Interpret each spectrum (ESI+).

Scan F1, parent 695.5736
strong (>30%): 327.2297 [C20H32NaO2+] 695.5739 [C47H76NaO2+ (precursor)]
medium (5-30%): 328.2331 369.3522 [C27H45+]
weak (<5%): 161.1328 147.1172 370.3550 135.1171 175.1484 149.1327
Call: Probably CE 20:4, C47H76O2, as [M+Na]+. Elutes at 72.2 min.

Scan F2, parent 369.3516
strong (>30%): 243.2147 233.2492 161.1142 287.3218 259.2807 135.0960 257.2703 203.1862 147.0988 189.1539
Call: The ion is C27H45+. This scan alone may not settle the call. Much of the strong signal is not assigned to this ion. Elutes at 73.6 min.

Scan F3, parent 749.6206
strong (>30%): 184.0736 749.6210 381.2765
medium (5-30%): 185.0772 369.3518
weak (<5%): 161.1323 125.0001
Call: Formula candidates: C41H86N2O7P+, score 0.13. Elutes at 73.1 min.

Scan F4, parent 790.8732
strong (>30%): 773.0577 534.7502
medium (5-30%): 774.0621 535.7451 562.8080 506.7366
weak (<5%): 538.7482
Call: Best ion formula, uncertain: C54H112NO+. This scan alone may not settle the call. Elutes at 73.0 min.

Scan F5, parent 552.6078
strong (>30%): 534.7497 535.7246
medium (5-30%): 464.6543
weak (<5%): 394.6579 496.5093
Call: Best ion formula, uncertain: C37H78NO+. Elutes at 72.8 min.

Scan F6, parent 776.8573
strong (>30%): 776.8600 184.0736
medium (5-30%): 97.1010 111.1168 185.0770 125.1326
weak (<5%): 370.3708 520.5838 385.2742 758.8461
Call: Small ions: 125.1326 C9H17+, 111.1168 C8H15+, 97.1010 C7H13+. Elutes at 72.8 min.

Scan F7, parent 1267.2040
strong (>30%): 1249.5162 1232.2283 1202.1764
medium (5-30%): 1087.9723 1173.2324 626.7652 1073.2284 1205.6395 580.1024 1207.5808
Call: Best ion formula, uncertain: C86H156NO4+. This ion alone may not settle the call. Much of the strong signal is not assigned to this ion. Elutes at 73.5 min.

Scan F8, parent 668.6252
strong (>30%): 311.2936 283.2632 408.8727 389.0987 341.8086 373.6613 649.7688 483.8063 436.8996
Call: Reads as inorganic or metal-containing ion. Elutes at 72.7 min.

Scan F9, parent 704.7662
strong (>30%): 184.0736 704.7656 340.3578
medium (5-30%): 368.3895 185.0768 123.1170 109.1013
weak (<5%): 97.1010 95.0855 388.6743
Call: Small ions: 123.1170 C9H15+, 109.1013 C8H13+. Elutes at 72.1 min.

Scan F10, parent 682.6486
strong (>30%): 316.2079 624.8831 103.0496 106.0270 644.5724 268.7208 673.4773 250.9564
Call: Best ion formula, uncertain: C46H84NO2+. This scan alone may not settle the call. Elutes at 73.9 min.

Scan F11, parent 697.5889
strong (>30%): 329.2440 [C17H33N2O4+]
medium (5-30%): 330.2513
weak (<5%): 581.6887 369.3634
Call: Best ion formula, uncertain: C44H77N2O4+. Elutes at 72.9 min.

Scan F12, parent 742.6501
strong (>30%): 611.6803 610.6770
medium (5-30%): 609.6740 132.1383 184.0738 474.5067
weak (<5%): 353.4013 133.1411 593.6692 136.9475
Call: Best ion formula, uncertain: C51H84NO2+. This scan alone may not settle the call. Much of the strong signal is not assigned to this ion. Elutes at 72.5 min.

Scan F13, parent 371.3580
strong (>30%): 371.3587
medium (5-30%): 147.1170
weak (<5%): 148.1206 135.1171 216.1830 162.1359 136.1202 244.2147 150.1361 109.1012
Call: Small ions: 147.1170 C11H15+, 135.1171 C10H15+, 109.1012 C8H13+. Elutes at 73.3 min.

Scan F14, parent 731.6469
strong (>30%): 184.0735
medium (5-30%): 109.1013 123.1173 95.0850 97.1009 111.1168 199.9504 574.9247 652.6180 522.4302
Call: Small ions: 123.1173 C9H15+, 111.1168 C8H15+, 109.1013 C8H13+, 97.1009 C7H13+, 95.0850 C7H11+. Elutes at 72.4 min.

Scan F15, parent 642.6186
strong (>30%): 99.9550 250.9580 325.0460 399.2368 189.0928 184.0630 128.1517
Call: Best ion formula, uncertain: C43H80NO2+. This scan alone may not settle the call. Elutes at 73.4 min.

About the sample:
Source: Homo sapiens
Acquired on: LTQ Orbitrap Velos
Treatment: mock infection (no virus)
Material: primary lung fibroblasts
Method: lipidomics LC-MS/MS, positive mode, HSS T3, LTQ Orbitrap Velos
Time: 0 h
Study: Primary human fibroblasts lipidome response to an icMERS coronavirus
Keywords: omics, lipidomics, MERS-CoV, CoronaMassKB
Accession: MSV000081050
